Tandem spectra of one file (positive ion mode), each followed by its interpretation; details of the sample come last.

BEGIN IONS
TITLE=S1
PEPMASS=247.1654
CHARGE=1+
83.061 2
124.051 2
124.087 100 C6H10N3+
124.126 1
148.087 5 C8H10N3+ (loss of C4H9N3)
165.113 5 C8H13N4+ (loss of C4H6N2)
189.113 2
END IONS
Tentative composition C12H19N6+. (p = 0.74). RT 24.5 min. CE 35.

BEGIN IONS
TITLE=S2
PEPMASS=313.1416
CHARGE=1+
91.032 1
91.054 100 C7H7+
107.967 1
148.112 2
149.023 48 C8H5O3+
164.107 2
176.107 4
193.133 9
204.025 1
221.129 3
239.139 3
304.950 1
END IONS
[M+H]+ of C19H20O4; probably Benzyl butyl phthalate, CCCCOC(=O)c1ccccc1C(=O)OCc1ccccc1 or a near isomer. (p = 0.86). RT 24.5 min. CE 35.
Ranked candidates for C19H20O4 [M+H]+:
0.86 Benzyl butyl phthalate, CCCCOC(=O)c1ccccc1C(=O)OCc1ccccc1
0.14 not listed

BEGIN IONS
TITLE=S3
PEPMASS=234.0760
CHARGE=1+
103.977 4
111.045 7 C6H7O2+
112.074 19 C4H11NNaO+
126.910 5
135.052 5
144.993 100 C3H6NaO3S+ (loss of C4H11NO)
155.070 8
173.081 20
193.096 5
217.107 12
234.074 26
END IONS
Tentatively C[N+](C)(CCO)CCCS(=O)(=O)[O-] (C7H17NO4S, [M+Na]+). Class: Organic sulfonic acids and derivatives. (p = 0.59). RT 24.5 min. CE 35.
Ranked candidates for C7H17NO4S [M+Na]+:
0.59 C[N+](C)(CCO)CCCS(=O)(=O)[O-]
0.41 not listed

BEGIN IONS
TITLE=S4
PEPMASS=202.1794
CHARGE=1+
62.061 8 C2H8NO+
79.883 3
102.091 40 C5H12NO+
115.846 2
123.117 3 C9H15+ (loss of C2H9NO2)
148.041 2
184.917 3
202.180 100 C11H24NO2+ (precursor)
END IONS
[M+H]+ of C11H23NO2, probably 4-Hydroxy-1-(2-hydroxyethyl)-2,2,6,6-tetramethylpiperidine, CC1(C)CC(O)CC(C)(C)N1CCO. (p = 0.77). RT 24.6 min. CE 35.
Ranked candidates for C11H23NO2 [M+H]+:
0.77 4-Hydroxy-1-(2-hydroxyethyl)-2,2,6,6-tetramethylpiperidine, CC1(C)CC(O)CC(C)(C)N1CCO
0.04 1-(2-hydroxyethyl)-2,2,5,6-tetramethylpiperidin-4-ol, CC1C(O)CC(C)(C)N(CCO)C1C
0.04 1-(2-hydroxyethyl)-2,2,5,5-tetramethylpiperidin-4-ol, CC1(C)CN(CCO)C(C)(C)CC1O
0.15 not listed

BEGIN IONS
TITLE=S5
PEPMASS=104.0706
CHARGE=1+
57.034 10 C3H5O+ (loss of CH5NO)
58.066 12 C3H8N+ (loss of CH2O2)
76.967 8
77.021 8
86.060 100 C4H8NO+ (loss of H2O)
104.071 78 C4H10NO2+ (precursor)
END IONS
Tentatively 3-aminoisobutanoic acid, CC(CN)C(=O)O (C4H9NO2, [M+H]+). (p = 0.62). RT 24.6 min. CE 35.
Ranked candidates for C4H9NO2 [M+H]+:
0.62 3-aminoisobutanoic acid, CC(CN)C(=O)O
0.38 not listed

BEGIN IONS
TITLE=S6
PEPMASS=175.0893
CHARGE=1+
67.031 4
86.006 5 C3H4NS+ (loss of C4H11NO)
88.022 95 C3H6NS+ (loss of C4H9NO)
130.032 100 C5H8NOS+ (loss of C2H7N)
148.848 5
END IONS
Tentatively N,N-dimethylmorpholine-4-carbothioamide, CN(C)C(=S)N1CCOCC1 (C7H14N2OS, [M+H]+). (p = 0.59). RT 24.6 min. CE 35.
Ranked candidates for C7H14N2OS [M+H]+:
0.59 N,N-dimethylmorpholine-4-carbothioamide, CN(C)C(=S)N1CCOCC1
0.41 not listed

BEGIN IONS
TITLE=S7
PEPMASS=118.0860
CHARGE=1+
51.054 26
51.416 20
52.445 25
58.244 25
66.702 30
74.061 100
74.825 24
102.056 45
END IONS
Composition C5H12NO2+; not identified further. Much of the strong signal is not assigned to this ion. RT 24.7 min. CE 35.

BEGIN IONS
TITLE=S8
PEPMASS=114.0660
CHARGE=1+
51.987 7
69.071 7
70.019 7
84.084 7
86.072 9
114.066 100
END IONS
Tentative composition C4H8N3O+. The spectrum may be mixed. RT 24.7 min. CE 35.

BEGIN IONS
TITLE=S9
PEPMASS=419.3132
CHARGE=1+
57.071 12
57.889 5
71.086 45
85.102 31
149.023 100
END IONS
Candidate ion formulas, none certain: C26H43O4+ (92% of fragment height). If C26H43O4+: assigned ions: 149.023 C8H5O3+, 85.102 C6H13+, 71.086 C5H11+, 57.071 C4H9+. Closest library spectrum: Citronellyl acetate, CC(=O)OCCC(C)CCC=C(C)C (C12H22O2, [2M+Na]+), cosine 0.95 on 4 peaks; too weak to name it. RT 24.7 min. CE 35.

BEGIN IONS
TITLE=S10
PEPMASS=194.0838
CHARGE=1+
71.073 3
72.081 64 C4H10N+
87.044 4 C4H7O2+
123.011 35 C3H7O3S+ (loss of C4H9N)
132.840 3
135.116 13
141.021 4
147.080 54
148.111 4
194.084 100 C7H16NO3S+ (precursor)
END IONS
C7H16NO3S+; most likely C7H17NO4S as [M+H-H2O]+. No structure assigned. A better scan would help confirm this. (p = 0.71). RT 24.8 min. CE 35.
Ranked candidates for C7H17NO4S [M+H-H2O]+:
0.32 3-[2-hydroxypropyl(methyl)amino]propane-1-sulfonic acid, CC(O)CN(C)CCCS(=O)(=O)O
0.68 not listed

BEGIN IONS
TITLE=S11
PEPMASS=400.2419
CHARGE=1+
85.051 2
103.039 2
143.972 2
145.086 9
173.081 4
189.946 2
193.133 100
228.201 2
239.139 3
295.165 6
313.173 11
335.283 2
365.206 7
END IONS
Candidate ion formulas, none certain: C19H34N3O6+ (70% of fragment height). The first would be C19H33N3O6 as [M+H]+. If C19H34N3O6+: assigned ions: 365.206 C19H29N2O5+, 295.165 C15H23N2O4+, 193.133 C11H17N2O+, 145.086 C7H13O3+. RT 24.8 min. CE 35.

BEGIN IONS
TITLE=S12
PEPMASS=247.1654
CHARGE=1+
83.061 1
124.050 1
124.087 100 C6H10N3+
124.128 1
148.086 5 C8H10N3+ (loss of C4H9N3)
165.113 5 C8H13N4+ (loss of C4H6N2)
189.113 2
206.140 1
END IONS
Tentative composition C12H19N6+. (p = 0.74). RT 24.9 min. CE 35.

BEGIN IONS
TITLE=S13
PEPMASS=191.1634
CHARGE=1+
59.050 100 C3H7O+
91.286 24
108.904 16
117.074 15
125.265 10
125.688 9
147.549 10
158.233 11
END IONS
C10H23O3+; most likely C10H22O3 as [M+H]+. No structure assigned. (p = 0.98). RT 24.9 min. CE 35.
Ranked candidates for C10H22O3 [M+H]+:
0.19 1-(1-butoxypropan-2-yloxy)propan-2-ol, CCCCOCC(C)OCC(C)O
0.03 2-(2-butoxypropoxy)propan-1-ol, CCCCOC(C)COC(C)CO
0.78 not listed

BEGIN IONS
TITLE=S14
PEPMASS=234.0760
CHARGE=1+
111.044 5 C6H7O2+
112.074 16 C4H11NNaO+
129.055 4 C6H9O3+
144.993 100 C3H6NaO3S+ (loss of C4H11NO)
155.070 8
163.003 4 C3H8NaO4S+ (loss of C4H9N)
173.081 15
193.095 8
217.106 21
234.075 25 C7H17NNaO4S+ (precursor)
END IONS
Tentatively C[N+](C)(CCO)CCCS(=O)(=O)[O-] (C7H17NO4S, [M+Na]+). (p = 0.59). RT 24.9 min. CE 35.
Ranked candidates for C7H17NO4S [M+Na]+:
0.59 C[N+](C)(CCO)CCCS(=O)(=O)[O-]
0.41 not listed

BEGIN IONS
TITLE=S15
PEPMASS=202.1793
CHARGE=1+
62.061 11 C2H8NO+
75.907 2
102.091 36 C5H12NO+
123.117 4 C9H15+ (loss of C2H9NO2)
202.180 100 C11H24NO2+ (precursor)
END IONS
[M+H]+ of C11H23NO2, probably 4-Hydroxy-1-(2-hydroxyethyl)-2,2,6,6-tetramethylpiperidine, CC1(C)CC(O)CC(C)(C)N1CCO. (p = 0.78). RT 25.0 min. CE 35.
Ranked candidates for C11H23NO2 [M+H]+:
0.78 4-Hydroxy-1-(2-hydroxyethyl)-2,2,6,6-tetramethylpiperidine, CC1(C)CC(O)CC(C)(C)N1CCO
0.04 1-(2-hydroxyethyl)-2,2,5,6-tetramethylpiperidin-4-ol, CC1C(O)CC(C)(C)N(CCO)C1C
0.04 1-(2-hydroxyethyl)-2,2,5,5-tetramethylpiperidin-4-ol, CC1(C)CN(CCO)C(C)(C)CC1O
0.14 not listed

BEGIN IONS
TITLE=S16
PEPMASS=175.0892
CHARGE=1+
52.000 4
77.958 5
86.006 5 C3H4NS+ (loss of C4H11NO)
88.022 88 C3H6NS+ (loss of C4H9NO)
130.032 100 C5H8NOS+ (loss of C2H7N)
END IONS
Tentatively N,N-dimethylmorpholine-4-carbothioamide, CN(C)C(=S)N1CCOCC1 (C7H14N2OS, [M+H]+). (p = 0.59). RT 25.0 min. CE 35.
Ranked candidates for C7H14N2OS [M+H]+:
0.59 N,N-dimethylmorpholine-4-carbothioamide, CN(C)C(=S)N1CCOCC1
0.41 not listed

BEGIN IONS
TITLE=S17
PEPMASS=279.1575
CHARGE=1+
57.071 5 C4H9+
149.023 100 C8H5O3+
167.085 2
223.075 3
END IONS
C16H23O4+; most likely C16H22O4 as [M+H]+. No structure assigned. Class: Benzene and substituted derivatives. (p = 0.77). RT 25.0 min. CE 35.
Ranked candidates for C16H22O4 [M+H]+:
0.30 Dibutyl phthalate, CCCCOC(=O)c1ccccc1C(=O)OCCCC
0.07 Diisobutyl phthalate, CC(C)COC(=O)c1ccccc1C(=O)OCC(C)C
0.63 not listed

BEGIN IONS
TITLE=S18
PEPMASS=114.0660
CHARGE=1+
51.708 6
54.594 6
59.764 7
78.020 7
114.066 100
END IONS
Tentative composition C4H8N3O+. A better scan would help confirm this. The spectrum may be mixed. RT 25.1 min. CE 35.

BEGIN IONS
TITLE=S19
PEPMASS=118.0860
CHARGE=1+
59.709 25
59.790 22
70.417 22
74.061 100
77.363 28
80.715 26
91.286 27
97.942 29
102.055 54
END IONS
Composition C5H12NO2+; not identified further. Much of the strong signal is not assigned to this ion. RT 25.1 min. CE 35.

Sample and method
Sample origin: Mus musculus
Instrument: Thermo Q Exactive Orbitrap
Time: embryonic day 15
Treatment: 13C-glucose infusion of dam for 3 hours
Material: fetal brain
Genotype: wild type dam
Health: normal pregnancy (euglycemic)
Project: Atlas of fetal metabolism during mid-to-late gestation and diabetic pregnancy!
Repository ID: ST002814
